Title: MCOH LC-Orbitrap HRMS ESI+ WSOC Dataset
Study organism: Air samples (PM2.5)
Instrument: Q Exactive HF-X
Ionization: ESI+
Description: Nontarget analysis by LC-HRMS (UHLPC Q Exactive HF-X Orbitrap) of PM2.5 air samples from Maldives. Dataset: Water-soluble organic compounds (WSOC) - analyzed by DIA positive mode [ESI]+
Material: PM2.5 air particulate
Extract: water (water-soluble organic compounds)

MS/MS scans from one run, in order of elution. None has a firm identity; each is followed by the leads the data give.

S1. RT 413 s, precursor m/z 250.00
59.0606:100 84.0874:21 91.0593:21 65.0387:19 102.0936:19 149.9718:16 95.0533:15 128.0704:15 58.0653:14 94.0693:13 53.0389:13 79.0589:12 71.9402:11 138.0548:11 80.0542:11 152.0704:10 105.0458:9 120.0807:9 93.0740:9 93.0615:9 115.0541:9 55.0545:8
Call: Reads as inorganic or metal-containing ion. A better scan would help confirm this.

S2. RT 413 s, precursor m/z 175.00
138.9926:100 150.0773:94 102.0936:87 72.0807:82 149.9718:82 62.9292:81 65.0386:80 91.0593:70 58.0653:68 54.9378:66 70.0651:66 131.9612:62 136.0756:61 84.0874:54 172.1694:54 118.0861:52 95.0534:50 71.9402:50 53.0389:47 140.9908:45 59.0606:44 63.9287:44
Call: Reads as inorganic or metal-containing ion. A better scan would help confirm this.

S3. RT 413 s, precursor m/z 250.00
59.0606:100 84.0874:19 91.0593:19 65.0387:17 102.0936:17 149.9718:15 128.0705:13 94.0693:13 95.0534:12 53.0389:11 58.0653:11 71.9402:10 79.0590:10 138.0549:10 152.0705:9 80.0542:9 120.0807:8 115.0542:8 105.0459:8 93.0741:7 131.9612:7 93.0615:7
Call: Reads as inorganic or metal-containing ion. A better scan would help confirm this.

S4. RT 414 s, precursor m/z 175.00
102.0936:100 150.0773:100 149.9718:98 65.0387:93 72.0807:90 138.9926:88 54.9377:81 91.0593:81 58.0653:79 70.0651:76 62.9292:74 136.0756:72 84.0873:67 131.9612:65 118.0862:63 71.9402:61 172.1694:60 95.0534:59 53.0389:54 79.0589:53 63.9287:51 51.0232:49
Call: Reads as inorganic or metal-containing ion. A better scan would help confirm this.

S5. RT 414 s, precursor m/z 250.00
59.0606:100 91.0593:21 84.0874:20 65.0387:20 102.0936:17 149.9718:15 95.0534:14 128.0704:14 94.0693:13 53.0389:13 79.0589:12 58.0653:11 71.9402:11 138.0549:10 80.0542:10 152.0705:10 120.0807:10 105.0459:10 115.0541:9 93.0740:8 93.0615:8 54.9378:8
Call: Reads as inorganic or metal-containing ion. A better scan would help confirm this.

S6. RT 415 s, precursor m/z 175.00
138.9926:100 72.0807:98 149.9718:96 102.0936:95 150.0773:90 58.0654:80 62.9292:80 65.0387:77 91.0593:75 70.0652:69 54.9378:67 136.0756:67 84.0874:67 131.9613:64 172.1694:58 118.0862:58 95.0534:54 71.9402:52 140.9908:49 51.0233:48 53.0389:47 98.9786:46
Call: Reads as inorganic or metal-containing ion. A better scan would help confirm this.

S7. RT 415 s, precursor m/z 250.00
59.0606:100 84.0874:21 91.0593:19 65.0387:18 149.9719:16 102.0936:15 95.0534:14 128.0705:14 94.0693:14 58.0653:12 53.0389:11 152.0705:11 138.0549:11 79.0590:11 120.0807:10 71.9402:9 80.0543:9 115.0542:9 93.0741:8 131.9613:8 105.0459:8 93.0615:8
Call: Reads as inorganic or metal-containing ion. A better scan would help confirm this.

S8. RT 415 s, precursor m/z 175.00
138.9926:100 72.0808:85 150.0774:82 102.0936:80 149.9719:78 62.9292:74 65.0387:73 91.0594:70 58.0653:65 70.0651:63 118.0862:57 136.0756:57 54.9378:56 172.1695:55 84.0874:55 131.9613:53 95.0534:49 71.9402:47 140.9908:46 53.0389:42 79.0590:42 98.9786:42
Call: Reads as inorganic or metal-containing ion. A better scan would help confirm this.

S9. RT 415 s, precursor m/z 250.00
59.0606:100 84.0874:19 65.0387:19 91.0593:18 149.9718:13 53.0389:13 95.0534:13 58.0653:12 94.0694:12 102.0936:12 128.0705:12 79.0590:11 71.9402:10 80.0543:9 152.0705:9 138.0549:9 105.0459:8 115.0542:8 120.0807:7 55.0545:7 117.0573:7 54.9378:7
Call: Reads as inorganic or metal-containing ion. A better scan would help confirm this.

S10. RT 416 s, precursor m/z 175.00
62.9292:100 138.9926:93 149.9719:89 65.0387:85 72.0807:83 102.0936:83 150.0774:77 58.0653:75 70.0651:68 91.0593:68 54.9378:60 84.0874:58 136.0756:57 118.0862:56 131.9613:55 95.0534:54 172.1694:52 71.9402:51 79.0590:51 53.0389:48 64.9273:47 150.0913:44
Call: Reads as inorganic or metal-containing ion. A better scan would help confirm this.

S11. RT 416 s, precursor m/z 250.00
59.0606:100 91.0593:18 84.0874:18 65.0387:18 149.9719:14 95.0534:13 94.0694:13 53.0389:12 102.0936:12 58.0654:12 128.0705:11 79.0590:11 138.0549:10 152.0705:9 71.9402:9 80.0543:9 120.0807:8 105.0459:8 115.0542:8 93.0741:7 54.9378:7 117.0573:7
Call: Reads as inorganic or metal-containing ion. A better scan would help confirm this.

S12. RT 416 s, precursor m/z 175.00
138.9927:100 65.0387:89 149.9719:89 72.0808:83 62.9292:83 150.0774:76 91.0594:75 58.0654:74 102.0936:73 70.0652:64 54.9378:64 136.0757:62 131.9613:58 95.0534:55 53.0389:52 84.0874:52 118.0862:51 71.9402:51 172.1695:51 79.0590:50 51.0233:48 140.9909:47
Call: Reads as inorganic or metal-containing ion. A better scan would help confirm this.

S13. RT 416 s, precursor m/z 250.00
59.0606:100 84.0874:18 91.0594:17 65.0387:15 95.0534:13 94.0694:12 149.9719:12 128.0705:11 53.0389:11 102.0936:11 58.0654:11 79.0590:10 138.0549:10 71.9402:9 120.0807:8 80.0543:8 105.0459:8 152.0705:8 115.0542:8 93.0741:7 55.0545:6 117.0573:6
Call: Reads as inorganic or metal-containing ion. A better scan would help confirm this.

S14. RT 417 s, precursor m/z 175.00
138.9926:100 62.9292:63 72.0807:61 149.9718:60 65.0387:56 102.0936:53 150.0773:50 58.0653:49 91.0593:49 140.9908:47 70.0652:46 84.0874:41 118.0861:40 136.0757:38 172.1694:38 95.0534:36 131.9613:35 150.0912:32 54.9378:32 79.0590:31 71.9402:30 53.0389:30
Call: Reads as inorganic or metal-containing ion. A better scan would help confirm this.

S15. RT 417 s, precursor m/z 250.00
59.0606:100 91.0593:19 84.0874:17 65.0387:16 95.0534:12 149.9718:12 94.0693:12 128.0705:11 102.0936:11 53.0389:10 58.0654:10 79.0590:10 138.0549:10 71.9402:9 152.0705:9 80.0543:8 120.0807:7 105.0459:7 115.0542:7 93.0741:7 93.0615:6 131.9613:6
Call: Reads as inorganic or metal-containing ion. A better scan would help confirm this.

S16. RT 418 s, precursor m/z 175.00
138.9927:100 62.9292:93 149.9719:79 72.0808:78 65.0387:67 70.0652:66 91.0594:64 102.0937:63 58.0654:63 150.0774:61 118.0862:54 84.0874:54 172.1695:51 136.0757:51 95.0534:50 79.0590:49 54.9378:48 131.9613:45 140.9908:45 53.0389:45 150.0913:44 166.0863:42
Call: Reads as inorganic or metal-containing ion. A better scan would help confirm this.

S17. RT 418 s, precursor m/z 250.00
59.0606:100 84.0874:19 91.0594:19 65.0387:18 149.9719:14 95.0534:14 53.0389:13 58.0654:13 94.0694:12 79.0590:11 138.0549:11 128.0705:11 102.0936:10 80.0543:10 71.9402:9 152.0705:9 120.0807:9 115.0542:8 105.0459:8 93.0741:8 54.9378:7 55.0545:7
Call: Reads as inorganic or metal-containing ion. A better scan would help confirm this.

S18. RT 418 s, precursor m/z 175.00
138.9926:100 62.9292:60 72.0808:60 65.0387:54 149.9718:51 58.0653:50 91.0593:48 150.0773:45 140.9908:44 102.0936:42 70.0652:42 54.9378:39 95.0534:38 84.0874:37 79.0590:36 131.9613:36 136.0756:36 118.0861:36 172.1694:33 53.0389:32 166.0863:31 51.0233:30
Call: Reads as inorganic or metal-containing ion. A better scan would help confirm this.

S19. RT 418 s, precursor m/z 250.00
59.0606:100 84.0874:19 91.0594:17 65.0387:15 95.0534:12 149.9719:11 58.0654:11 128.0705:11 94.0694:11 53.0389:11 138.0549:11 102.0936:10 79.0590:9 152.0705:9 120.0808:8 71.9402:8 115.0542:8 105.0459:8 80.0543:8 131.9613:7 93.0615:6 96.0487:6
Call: Reads as inorganic or metal-containing ion. A better scan would help confirm this.

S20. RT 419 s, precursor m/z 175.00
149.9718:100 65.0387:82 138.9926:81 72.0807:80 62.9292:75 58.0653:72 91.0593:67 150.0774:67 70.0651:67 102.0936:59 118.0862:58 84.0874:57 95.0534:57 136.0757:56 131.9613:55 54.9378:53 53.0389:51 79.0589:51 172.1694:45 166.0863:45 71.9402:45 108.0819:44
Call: Reads as inorganic or metal-containing ion. A better scan would help confirm this.

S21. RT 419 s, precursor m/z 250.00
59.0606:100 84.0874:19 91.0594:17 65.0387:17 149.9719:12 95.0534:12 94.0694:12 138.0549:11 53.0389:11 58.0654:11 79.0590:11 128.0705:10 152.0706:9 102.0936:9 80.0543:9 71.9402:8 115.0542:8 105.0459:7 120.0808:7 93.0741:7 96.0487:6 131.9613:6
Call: Reads as inorganic or metal-containing ion. A better scan would help confirm this.

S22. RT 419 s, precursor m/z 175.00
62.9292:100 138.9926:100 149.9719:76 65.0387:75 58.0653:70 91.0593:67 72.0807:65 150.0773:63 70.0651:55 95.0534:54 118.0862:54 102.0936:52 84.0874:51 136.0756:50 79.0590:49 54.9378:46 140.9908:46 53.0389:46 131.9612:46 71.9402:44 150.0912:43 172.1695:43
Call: Reads as inorganic or metal-containing ion. A better scan would help confirm this.
